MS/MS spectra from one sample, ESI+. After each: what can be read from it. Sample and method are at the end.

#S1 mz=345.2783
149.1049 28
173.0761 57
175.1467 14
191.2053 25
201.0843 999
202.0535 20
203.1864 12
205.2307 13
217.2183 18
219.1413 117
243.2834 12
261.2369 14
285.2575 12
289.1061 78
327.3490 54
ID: Composition C23H37O2+; not identified further. This scan alone may not settle the call. Some main peaks are unassigned, so the spectrum may be mixed. RT = 30.1 min

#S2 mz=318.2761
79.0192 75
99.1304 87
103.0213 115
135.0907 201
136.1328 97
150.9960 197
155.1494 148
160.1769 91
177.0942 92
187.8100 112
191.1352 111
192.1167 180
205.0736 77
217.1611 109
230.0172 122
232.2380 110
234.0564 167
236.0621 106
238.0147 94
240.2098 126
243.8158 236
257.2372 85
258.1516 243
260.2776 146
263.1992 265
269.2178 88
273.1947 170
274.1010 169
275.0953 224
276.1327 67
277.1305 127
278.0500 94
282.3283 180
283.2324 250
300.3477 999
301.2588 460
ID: Ion formula probably C19H37NNaO+. This ion alone may not settle the call. Some main peaks are unassigned, so the spectrum may be mixed. RT = 30.1 min

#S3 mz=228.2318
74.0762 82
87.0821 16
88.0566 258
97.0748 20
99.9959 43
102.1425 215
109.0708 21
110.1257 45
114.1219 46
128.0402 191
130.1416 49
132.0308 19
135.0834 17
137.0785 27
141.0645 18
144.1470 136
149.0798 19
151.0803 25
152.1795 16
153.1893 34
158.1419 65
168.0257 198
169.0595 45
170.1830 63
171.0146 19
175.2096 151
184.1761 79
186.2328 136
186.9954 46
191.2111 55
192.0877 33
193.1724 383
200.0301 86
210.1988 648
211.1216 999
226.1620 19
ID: Ion formula probably C14H30NO+. Some main peaks are unassigned, so the spectrum may be mixed. RT = 30.2 min

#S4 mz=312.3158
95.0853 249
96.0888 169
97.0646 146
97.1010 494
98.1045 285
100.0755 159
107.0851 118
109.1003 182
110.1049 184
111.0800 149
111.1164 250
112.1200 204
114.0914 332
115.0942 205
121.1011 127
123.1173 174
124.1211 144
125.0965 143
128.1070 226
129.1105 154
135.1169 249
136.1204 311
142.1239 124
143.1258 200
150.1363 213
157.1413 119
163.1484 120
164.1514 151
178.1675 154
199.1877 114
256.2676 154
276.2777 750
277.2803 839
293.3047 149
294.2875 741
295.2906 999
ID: Losses from the precursor: NH3 to 295.2906, H2O + NH3 to 277.2803. By mass alone: 111.1164 C8H15+, 107.0851 C8H11+, 97.1010 C7H13+, 95.0853 C7H11+. Formula: undetermined. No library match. RT = 30.3 min

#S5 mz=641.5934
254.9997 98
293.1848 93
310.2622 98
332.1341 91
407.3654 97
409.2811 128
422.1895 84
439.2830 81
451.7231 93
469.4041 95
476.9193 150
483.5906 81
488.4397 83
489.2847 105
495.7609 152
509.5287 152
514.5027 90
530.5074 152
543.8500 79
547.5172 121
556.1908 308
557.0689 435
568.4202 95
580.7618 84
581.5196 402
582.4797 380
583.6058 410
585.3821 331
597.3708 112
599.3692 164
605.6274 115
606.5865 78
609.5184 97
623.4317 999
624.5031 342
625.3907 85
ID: Ion formula probably C40H78N2NaO2+. This ion alone may not settle the call. Some main peaks are unassigned, so the spectrum may be mixed. RT = 30.4 min

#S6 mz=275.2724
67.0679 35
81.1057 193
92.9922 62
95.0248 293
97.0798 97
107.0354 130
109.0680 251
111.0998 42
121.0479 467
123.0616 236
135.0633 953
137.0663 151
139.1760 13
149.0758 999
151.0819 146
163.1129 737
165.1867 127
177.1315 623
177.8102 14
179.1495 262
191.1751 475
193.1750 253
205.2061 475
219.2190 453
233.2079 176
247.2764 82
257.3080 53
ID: Composition C20H35+; not identified further. This scan alone may not settle the call. Some main peaks are unassigned, so the spectrum may be mixed. RT = 30.4 min

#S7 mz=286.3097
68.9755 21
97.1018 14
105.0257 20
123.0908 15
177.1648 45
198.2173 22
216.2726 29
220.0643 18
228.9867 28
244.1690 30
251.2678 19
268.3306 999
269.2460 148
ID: Ion formula probably C18H40NO+. This scan alone may not settle the call. RT = 30.4 min

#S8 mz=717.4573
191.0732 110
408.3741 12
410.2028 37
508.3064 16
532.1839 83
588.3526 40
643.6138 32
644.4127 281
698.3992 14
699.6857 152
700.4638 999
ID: Ion formula probably C42H61N4O6+. This scan alone may not settle the call. Some main peaks are unassigned, so the spectrum may be mixed. RT = 30.4 min

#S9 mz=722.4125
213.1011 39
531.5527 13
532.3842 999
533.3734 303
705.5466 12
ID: Ion formula probably C42H57N3NaO6+. This scan alone may not settle the call. RT = 30.5 min

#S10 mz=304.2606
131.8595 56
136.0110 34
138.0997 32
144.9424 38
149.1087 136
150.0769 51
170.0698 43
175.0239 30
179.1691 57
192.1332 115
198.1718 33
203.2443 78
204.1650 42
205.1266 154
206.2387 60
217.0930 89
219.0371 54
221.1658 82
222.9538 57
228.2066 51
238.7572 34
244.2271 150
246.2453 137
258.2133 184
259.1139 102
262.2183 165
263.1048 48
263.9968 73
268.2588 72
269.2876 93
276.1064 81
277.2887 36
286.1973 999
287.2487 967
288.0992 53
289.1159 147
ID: Composition C18H35NNaO+; not identified further. This ion alone may not settle the call. Some main peaks are unassigned, so the spectrum may be mixed. RT = 30.7 min

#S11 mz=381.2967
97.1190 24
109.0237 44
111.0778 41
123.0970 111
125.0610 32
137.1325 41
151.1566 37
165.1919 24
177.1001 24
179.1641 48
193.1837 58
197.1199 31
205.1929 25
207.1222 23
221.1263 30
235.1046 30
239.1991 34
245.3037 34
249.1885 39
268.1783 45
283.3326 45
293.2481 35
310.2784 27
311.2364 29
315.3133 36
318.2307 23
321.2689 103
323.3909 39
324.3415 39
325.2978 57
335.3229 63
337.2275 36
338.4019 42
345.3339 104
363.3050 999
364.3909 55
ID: Ion formula probably C21H42NaO4+. This ion alone may not settle the call. RT = 30.8 min

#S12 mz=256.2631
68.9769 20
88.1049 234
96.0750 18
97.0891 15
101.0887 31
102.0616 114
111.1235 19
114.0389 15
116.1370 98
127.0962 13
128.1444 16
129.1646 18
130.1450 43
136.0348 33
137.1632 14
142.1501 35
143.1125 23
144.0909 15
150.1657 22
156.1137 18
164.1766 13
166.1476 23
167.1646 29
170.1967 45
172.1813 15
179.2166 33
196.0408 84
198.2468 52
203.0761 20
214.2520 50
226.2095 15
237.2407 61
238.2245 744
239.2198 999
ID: Ion formula probably C16H34NO+. This scan alone may not settle the call. Some main peaks are unassigned, so the spectrum may be mixed. RT = 30.8 min

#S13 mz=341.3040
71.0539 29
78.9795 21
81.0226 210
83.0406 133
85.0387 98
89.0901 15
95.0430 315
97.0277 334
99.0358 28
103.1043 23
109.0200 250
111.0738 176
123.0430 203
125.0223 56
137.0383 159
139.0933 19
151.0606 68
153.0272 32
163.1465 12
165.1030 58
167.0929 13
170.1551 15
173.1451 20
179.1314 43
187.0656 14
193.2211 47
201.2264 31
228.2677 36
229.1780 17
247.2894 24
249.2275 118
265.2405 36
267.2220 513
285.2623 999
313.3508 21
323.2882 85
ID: Ion formula probably C21H41O3+. This scan alone may not settle the call. Some main peaks are unassigned, so the spectrum may be mixed. RT = 30.8 min

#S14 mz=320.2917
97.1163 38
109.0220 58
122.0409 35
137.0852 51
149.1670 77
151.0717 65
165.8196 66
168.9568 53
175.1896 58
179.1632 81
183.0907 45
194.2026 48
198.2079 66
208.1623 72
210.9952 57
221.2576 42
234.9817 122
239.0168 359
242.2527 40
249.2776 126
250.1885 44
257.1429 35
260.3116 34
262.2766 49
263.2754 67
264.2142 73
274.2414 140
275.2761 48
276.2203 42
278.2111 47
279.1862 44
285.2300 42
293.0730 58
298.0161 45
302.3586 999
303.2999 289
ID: Ion formula probably C19H39NNaO+. This ion alone may not settle the call. RT = 30.8 min

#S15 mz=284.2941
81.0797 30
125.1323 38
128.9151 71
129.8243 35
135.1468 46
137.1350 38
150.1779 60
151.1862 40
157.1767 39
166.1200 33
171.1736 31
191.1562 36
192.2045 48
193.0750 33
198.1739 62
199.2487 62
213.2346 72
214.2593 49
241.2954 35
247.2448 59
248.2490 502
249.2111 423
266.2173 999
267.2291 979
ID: Ion formula probably C18H38NO+. RT = 30.9 min

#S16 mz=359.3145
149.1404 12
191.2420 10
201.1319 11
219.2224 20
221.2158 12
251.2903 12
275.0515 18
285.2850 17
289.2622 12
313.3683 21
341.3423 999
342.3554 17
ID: Ion formula probably C21H43O4+. This scan alone may not settle the call. Some main peaks are unassigned, so the spectrum may be mixed. RT = 30.9 min

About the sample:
Species: Homo sapiens
Acquired on: LTQ Orbitrap Velos
Study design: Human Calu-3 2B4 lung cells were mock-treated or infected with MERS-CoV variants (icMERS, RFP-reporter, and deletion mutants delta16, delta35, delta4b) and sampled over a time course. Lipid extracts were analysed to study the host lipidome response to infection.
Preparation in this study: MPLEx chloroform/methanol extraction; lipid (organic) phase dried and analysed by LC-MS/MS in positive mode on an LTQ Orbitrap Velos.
Sample: time: 12 hours; method: lipidomics, positive mode; treatment: MERS-CoV delta35 mutant infection; material: Calu-3 2B4 cells
Data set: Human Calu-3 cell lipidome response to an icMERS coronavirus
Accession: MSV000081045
